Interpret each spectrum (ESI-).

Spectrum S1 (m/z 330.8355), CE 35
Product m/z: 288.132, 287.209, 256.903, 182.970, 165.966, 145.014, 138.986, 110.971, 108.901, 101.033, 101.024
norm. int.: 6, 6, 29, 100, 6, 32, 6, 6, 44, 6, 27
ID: Reads as inorganic or metal-containing ion. Estimated probability 0.80. Elutes at 4.1 min.

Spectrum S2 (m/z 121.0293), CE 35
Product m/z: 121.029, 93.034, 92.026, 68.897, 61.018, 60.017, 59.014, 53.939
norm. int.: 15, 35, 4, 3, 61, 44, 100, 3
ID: C7H5O2-; most likely C7H6O2 as [M-H]-. No structure assigned. Elutes at 4.1 min.

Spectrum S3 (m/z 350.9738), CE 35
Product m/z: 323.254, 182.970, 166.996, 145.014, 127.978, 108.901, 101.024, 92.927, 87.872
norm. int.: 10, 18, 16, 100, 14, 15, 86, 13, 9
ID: Formula: undetermined. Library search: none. Elutes at 4.1 min.

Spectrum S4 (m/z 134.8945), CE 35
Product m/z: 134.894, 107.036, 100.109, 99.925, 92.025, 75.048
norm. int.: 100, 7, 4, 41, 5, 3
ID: Formula: undetermined. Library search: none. Elutes at 4.1 min.

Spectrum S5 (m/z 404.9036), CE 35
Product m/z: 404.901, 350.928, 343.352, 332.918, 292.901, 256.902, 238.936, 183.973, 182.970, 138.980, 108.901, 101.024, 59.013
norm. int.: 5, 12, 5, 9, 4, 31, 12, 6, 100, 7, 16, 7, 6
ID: Reads as inorganic or metal-containing ion. Estimated probability 0.80. Elutes at 4.1 min.

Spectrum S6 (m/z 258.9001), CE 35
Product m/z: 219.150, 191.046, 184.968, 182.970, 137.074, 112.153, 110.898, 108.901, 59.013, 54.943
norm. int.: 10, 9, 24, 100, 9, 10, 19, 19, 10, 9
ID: Reads as inorganic or metal-containing ion. Estimated probability 0.80. Elutes at 4.1 min.

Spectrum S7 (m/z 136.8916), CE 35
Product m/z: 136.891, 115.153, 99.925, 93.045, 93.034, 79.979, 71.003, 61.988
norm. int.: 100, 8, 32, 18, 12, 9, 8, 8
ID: Formula: undetermined. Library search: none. Elutes at 4.1 min.

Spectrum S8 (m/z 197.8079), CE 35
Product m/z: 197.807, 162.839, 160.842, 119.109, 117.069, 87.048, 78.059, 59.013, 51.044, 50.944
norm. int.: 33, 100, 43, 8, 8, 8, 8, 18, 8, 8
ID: Reads as inorganic or metal-containing ion. Estimated probability 0.80. Elutes at 4.1 min.

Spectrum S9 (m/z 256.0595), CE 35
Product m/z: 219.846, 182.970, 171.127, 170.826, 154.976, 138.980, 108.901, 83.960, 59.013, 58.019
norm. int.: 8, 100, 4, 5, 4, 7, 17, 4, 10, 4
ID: C8H15ClNO6-; most likely C8H15NO6 as [M+Cl]-. No structure assigned. This scan alone may not settle the call. Estimated probability 0.91. Elutes at 4.1 min.
Ranked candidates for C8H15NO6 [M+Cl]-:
N-acetylglucosamine, CC(=O)NC1C(O)OC(CO)C(O)C1O, p=30%
N-Acetyl-D-Mannosamine, CC(=O)NC(C=O)C(O)C(O)C(O)CO, p=8%
not listed, p=62%
Peak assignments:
59.013 = C2H3O2-
138.980 = C3H4ClO4-
154.976 = C3H4ClO5-
182.970 = C4H4ClO6-

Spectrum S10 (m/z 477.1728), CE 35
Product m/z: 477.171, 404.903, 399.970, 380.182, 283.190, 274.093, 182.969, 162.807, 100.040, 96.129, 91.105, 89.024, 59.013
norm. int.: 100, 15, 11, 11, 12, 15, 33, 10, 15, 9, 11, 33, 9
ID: Best ion formula, uncertain: C19H29N2O12-. This scan alone may not settle the call. Elutes at 4.1 min.

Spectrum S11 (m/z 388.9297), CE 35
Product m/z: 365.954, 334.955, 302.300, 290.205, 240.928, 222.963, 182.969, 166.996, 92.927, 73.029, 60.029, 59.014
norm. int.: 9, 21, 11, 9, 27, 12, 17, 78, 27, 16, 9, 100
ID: Formula: undetermined. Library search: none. Elutes at 4.1 min.

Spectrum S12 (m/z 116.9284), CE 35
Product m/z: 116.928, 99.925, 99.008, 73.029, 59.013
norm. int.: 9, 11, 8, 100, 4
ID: Formula: undetermined. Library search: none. The spectrum may be mixed. Elutes at 4.1 min.

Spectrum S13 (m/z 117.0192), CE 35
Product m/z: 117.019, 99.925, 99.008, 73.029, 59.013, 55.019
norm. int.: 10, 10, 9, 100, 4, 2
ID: Likely Succinic acid, O=C(O)CCC(=O)O (C4H6O4, [M-H]-). Estimated probability 0.77. Elutes at 4.1 min.
Ranked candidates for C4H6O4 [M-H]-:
Succinic acid, O=C(O)CCC(=O)O, p=77%
not listed, p=23%
Peak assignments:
59.013 = C2H3O2- acetate or sugar cross-ring ion
73.029 = C3H5O2-
99.008 = C4H3O3-
117.019 = C4H5O4- (precursor)

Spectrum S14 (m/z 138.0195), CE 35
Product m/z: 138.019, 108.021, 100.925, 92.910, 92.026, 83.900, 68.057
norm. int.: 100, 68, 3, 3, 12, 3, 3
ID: Tentatively 4-Nitrophenol, O=[N+]([O-])c1ccc(O)cc1 (C6H5NO3, [M-H]-). Elutes at 4.1 min.

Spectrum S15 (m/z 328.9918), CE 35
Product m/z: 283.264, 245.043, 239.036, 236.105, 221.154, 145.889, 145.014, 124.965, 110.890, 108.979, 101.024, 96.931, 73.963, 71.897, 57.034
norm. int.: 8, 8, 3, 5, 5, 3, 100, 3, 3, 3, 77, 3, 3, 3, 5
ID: Ranked ion formulas (unconfirmed): C8H10O12P-, score 0.58. Top candidate: [M-H]- of C8H11O12P. Under C8H10O12P-: peaks explained: 145.014 C5H5O5-, 101.024 C4H5O3-, 57.034 C3H5O-. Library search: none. Elutes at 4.1 min.

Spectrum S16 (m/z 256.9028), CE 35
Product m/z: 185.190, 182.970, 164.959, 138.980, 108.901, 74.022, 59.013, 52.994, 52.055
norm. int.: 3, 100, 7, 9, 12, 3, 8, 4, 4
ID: Reads as inorganic or metal-containing ion. Estimated probability 0.80. Elutes at 4.2 min.

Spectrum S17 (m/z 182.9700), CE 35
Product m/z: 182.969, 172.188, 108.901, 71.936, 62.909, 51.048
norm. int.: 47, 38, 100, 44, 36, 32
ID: Reads as inorganic or metal-containing ion. Estimated probability 0.65. Elutes at 4.2 min.

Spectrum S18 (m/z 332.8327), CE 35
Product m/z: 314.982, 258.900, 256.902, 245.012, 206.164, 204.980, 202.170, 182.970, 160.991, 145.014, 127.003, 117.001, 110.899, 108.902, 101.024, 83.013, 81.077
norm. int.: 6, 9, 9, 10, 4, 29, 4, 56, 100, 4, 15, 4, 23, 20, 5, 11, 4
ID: Reads as inorganic or metal-containing ion. Estimated probability 0.80. The spectrum may be mixed. Elutes at 4.2 min.

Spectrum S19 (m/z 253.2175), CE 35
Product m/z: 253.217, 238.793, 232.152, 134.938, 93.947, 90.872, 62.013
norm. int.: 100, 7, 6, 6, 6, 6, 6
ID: Best ion formula, uncertain: C16H29O2-. Elutes at 4.2 min.

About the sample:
Source: Vibrio cholerae
MS platform: Thermo Fusion Orbitrap
Method: hilic neg
Material: bacterial cells
Genotype: wild type
Strain: N16961 background
This injection: sample source: Bacterial origin
Dataset: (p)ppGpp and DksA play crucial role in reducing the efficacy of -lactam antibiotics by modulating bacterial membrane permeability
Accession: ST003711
